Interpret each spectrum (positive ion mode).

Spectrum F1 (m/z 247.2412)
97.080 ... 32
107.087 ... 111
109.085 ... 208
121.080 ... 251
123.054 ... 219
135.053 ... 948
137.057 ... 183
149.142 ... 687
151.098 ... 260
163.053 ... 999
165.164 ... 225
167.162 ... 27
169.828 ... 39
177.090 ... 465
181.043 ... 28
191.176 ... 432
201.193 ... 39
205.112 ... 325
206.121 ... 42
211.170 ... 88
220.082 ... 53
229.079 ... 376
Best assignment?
Ion formula C18H31+; adduct and structure open. A better scan would help confirm this. Much of the strong signal is not assigned to this ion. Elutes at 71.5 min.

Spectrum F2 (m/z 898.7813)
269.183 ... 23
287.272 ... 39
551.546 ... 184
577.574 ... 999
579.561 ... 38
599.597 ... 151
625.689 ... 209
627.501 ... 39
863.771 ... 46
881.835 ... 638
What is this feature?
Ion formula probably C57H104NO6+. Elutes at 71.3 min.

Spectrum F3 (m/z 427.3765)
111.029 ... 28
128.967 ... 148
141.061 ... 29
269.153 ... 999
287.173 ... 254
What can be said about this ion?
Ion formula C26H51O4+; adduct and structure open. A better scan would help confirm this. Much of the strong signal is not assigned to this ion. Elutes at 71.5 min.

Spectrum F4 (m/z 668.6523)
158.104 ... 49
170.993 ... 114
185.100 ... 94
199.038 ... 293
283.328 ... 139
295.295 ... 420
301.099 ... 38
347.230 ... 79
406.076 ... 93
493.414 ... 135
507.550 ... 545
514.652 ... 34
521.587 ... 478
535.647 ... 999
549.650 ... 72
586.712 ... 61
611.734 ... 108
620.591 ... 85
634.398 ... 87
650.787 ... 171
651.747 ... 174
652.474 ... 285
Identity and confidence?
Ion formula probably C42H86NO4+. Much of the strong signal is not assigned to this ion. Elutes at 71.6 min.

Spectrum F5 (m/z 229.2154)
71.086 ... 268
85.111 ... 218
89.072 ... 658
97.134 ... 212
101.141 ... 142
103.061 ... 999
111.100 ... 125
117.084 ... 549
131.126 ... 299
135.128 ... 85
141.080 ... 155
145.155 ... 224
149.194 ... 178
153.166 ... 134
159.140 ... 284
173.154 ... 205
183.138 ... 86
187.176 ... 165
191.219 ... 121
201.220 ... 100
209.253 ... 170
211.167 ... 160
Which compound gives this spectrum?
Ion formula probably C14H29O2+. Much of the strong signal is not assigned to this ion. Elutes at 71.5 min.

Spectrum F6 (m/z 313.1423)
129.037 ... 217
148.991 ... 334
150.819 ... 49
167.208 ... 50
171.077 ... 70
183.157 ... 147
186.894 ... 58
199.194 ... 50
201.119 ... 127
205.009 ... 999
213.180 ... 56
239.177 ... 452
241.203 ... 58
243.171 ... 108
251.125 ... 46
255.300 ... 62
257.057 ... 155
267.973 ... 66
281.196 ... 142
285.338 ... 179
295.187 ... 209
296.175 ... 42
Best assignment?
Ion formula probably C19H21O4+. A better scan would help confirm this. Elutes at 71.9 min.

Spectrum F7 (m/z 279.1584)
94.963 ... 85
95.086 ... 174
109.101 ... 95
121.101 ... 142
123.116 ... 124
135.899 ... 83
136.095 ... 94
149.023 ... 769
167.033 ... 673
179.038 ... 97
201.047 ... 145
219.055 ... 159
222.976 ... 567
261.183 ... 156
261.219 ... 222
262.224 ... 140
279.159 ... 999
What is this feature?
Likely formula C16H22O4 ([M+H]+, ion C16H23O4+). Likely class: Benzene and substituted derivatives. Confidence 0.80. Elutes at 71.6 min.
Peak formulas, by exact mass: 95.086 C7H11+ loss of C9H12O4; 109.101 C8H13+ loss of C8H10O4; 121.101 C9H13+ loss of C7H10O4; 123.116 C9H15+ loss of C7H8O4; 149.023 C8H5O3+ loss of C8H18O; 167.033 C8H7O4+ loss of C8H16; 279.159 precursor

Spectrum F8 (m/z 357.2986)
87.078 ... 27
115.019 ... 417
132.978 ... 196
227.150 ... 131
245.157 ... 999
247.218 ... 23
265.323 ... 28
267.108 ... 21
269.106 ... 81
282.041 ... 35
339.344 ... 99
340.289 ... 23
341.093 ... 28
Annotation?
Ion formula probably C21H41O4+. A better scan would help confirm this. Much of the strong signal is not assigned to this ion. Elutes at 71.3 min.

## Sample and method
Organism: Mus musculus
Mass spectrometer: LTQ Orbitrap Velos
Study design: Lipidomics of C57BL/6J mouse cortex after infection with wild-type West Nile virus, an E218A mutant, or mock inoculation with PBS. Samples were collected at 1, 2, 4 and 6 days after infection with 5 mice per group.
Extract: MPLEx chloroform/methanol, lipid phase
Material: brain cortex
Time: 4 days
Method: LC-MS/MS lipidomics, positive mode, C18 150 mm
Treatment: mock (PBS)
Strain: C57BL/6J
Title: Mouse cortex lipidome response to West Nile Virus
Tags: omics, lipidomics, WNV
MassIVE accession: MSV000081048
